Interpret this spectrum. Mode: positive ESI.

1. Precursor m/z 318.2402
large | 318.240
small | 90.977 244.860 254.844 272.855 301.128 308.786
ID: Ion formula C18H33NNaO2+; adduct and structure open. Another ion of the same compound would help confirm this. tR 330 s.

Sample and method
Organism: Homo sapiens
MS platform: Q Exactive
Study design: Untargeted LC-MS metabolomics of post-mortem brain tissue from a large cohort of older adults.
Material: brain tissue
Title: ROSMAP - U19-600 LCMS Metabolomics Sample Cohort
